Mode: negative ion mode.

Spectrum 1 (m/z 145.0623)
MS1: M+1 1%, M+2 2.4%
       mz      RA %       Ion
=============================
  71.0133         5 C3H3O2- loss of C2H6N2O
  74.0245        10 C2H4NO2- glycinate
  82.0293         5 C4H4NO- loss of CH5NO2
  84.0451        25 C4H6NO- loss of CH3NO2
  85.0097         4
  86.0242         4
  87.0255         8
  88.0399         9 C3H6NO2- loss of C2H3NO
 100.9333        15
 101.0716        12 C4H9N2O- loss of CO2
 109.0403        20 C5H5N2O- loss of 2 H2O
 115.0203        45
 127.0508       100 C5H7N2O2- loss of H2O
 128.0348        29 C5H6NO3- loss of NH3
 145.0613        78 C5H9N2O3- precursor
Result: [M-H]- of C5H10N2O3, probably Glutamine, NC(=O)CCC(N)C(=O)O. Class: Carboxylic acids and derivatives. tR 0.8 min. Energy setting: 35.
Possible structures for C5H10N2O3 [M-H]- (probability): Glutamine, NC(=O)CCC(N)C(=O)O, p=0.81 | other, p=0.19

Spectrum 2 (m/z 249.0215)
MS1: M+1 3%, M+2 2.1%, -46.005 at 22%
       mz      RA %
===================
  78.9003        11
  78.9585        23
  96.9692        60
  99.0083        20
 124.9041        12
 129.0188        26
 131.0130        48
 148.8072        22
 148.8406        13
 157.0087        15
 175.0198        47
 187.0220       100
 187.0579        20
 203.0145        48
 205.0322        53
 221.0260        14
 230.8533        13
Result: Ion formula probably C4H13N2O6S2-. A better scan would help confirm this. Some main peaks are unassigned, so the spectrum may be mixed. tR 0.9 min. Energy setting: 35.

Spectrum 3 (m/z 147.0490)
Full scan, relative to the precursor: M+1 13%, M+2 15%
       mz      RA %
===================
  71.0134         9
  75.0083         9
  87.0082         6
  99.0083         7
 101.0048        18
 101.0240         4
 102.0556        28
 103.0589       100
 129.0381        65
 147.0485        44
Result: Ion formula C5H8NO4-; adduct and structure open. The selected precursor is its M+1 isotope peak. tR 0.8 min. Energy setting: 35.

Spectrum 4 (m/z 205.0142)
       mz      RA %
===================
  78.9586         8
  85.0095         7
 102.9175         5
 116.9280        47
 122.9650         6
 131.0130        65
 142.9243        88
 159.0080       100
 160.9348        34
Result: Likely inorganic or metal-containing ion. A better scan would help confirm this. The spectrum may be mixed. tR 0.9 min. Energy setting: 35.

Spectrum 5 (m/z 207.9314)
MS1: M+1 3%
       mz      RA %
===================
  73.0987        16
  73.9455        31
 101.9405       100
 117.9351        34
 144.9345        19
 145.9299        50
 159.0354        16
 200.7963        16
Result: Likely inorganic or metal-containing ion. tR 0.5 min. Energy setting: 35.

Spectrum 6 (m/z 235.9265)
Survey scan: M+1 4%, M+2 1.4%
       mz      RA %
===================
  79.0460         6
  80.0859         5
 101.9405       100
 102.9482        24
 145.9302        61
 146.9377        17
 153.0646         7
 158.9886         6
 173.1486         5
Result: Likely inorganic or metal-containing ion. tR 0.5 min. Energy setting: 35.

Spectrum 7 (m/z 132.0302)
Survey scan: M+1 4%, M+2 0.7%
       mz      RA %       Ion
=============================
  88.0400       100 C3H6NO2- loss of CO2
 114.0192         5 C4H4NO3- loss of H2O
 115.0032        24 C4H3O4- loss of NH3
 132.0297        42 C4H6NO4- precursor
Result: [M-H]- of C4H7NO4; best candidate, uncertain: Aspartic acid, NC(CC(=O)O)C(=O)O. Class: Carboxylic acids and derivatives. tR 0.8 min. Energy setting: 35.
Possible structures for C4H7NO4 [M-H]- (probability): Aspartic acid, NC(CC(=O)O)C(=O)O, p=0.55 | other, p=0.45

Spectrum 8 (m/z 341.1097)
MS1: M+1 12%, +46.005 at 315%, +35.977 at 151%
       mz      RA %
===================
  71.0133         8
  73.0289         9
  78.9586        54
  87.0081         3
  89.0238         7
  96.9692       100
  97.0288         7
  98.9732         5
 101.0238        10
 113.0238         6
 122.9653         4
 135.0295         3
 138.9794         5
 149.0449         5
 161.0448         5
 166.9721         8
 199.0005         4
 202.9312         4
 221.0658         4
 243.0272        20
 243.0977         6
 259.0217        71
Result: Ion formula probably C12H21O11-. Some main peaks are unassigned, so the spectrum may be mixed. tR 0.9 min. Energy setting: 35.

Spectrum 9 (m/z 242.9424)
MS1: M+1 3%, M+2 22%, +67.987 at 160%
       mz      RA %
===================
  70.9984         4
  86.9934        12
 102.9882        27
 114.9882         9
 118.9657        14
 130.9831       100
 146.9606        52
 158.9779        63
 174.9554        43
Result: Likely inorganic or metal-containing ion. tR 0.6 min. Energy setting: 35.

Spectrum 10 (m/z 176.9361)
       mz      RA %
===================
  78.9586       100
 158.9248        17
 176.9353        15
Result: Likely inorganic or metal-containing ion. A better scan would help confirm this. tR 0.9 min. Energy setting: 35.

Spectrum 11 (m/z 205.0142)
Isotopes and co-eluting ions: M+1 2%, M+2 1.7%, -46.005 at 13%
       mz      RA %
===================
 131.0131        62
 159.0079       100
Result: Likely inorganic or metal-containing ion. A better scan would help confirm this. tR 0.8 min. Energy setting: 35.

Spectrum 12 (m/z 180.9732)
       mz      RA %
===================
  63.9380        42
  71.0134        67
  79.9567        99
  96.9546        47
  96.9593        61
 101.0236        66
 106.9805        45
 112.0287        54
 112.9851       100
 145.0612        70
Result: Likely inorganic or metal-containing ion. The spectrum may be mixed. tR 0.7 min. Energy setting: 35.

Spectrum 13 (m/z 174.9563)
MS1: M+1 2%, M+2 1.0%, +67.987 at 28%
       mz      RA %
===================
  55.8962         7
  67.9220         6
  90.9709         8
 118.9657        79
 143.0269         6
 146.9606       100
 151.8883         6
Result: Likely calcium adduct ion: CaC3H3O6-. tR 0.6 min. Energy setting: 35.

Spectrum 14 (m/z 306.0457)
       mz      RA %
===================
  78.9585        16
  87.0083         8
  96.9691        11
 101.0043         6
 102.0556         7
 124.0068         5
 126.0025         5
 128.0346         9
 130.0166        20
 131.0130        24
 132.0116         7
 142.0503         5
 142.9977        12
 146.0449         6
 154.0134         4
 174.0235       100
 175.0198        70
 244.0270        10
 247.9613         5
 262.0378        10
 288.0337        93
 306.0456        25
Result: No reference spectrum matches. Formula: undetermined. Neutral losses: H2O to 288.0337. tR 0.8 min. Energy setting: 35.

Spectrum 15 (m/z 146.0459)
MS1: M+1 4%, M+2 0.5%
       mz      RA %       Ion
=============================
 102.0556       100 C4H8NO2- loss of CO2
 128.0348        48 C5H6NO3- loss of H2O
 146.0453        36 C5H8NO4- precursor
Result: Tentatively glutamic acid, NC(CCC(=O)O)C(=O)O or a related isomer (C5H9NO4, [M-H]-). tR 0.9 min. Energy setting: 35.
Possible structures for C5H9NO4 [M-H]- (probability): glutamic acid, NC(CCC(=O)O)C(=O)O, p=0.41 | threo-beta-Methylaspartic acid, CC(C(=O)O)C(N)C(=O)O, p=0.14 | other, p=0.45

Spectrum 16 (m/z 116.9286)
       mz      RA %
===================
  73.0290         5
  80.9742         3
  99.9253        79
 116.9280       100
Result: Likely inorganic or metal-containing ion. A better scan would help confirm this. tR 0.9 min. Energy setting: 35.

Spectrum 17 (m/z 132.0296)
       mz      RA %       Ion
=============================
  71.0134         6 C3H3O2- loss of CH3NO2
  88.0400       100 C3H6NO2- loss of CO2
  99.9255         5
 114.0193         7 C4H4NO3- loss of H2O
 115.0032        28 C4H3O4- loss of NH3
 132.0297        46 C4H6NO4- precursor
Result: [M-H]- of C4H7NO4; best candidate, uncertain: Aspartic acid, NC(CC(=O)O)C(=O)O. The spectrum may be mixed. tR 0.9 min. Energy setting: 35.
Possible structures for C4H7NO4 [M-H]- (probability): Aspartic acid, NC(CC(=O)O)C(=O)O, p=0.55 | other, p=0.45

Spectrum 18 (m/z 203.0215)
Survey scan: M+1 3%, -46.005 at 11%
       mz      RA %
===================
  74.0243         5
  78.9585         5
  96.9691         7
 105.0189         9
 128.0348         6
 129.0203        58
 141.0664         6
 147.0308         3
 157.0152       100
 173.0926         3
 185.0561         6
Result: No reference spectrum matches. Formula: undetermined. Neutral losses: CH2O2 to 157.0152, C2H2O3 to 129.0203. tR 0.8 min. Energy setting: 35.

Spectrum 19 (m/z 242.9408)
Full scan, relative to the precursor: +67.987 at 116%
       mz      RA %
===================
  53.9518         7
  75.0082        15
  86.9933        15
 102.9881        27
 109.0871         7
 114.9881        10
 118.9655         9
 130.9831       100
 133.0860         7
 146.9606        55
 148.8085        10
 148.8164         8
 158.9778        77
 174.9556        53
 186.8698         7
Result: Likely inorganic or metal-containing ion. tR 0.6 min. Energy setting: 35.

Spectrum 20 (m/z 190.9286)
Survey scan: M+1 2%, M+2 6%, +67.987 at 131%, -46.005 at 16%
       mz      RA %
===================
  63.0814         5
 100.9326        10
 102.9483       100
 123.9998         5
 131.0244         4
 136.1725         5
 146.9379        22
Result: Likely inorganic or metal-containing ion. tR 0.6 min. Energy setting: 35.

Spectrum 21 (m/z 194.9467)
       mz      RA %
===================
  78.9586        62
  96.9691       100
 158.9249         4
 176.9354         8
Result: Likely inorganic or metal-containing ion. tR 0.9 min. Energy setting: 35.

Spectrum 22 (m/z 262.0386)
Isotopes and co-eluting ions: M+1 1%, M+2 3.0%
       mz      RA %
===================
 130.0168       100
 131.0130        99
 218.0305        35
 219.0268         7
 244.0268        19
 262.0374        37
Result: Likely metal adduct ion. tR 0.8 min. Energy setting: 35.

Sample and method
Organism: Homo sapiens
Acquired on: Thermo Fusion Tribrid Orbitrap
Preparation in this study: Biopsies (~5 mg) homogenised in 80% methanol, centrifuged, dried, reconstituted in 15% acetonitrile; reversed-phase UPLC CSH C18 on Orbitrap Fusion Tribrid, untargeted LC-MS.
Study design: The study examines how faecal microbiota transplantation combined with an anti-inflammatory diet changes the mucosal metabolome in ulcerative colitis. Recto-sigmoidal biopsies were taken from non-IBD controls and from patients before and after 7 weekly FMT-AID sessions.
Clinical group: non-IBD control
Material: colon biopsy
Treatment: none (non-IBD control)
Sample: chromatography: Reversed phase; ACQUITY UPLC CSH C18 (100 x 1 mm, 1.7 um)
Dataset: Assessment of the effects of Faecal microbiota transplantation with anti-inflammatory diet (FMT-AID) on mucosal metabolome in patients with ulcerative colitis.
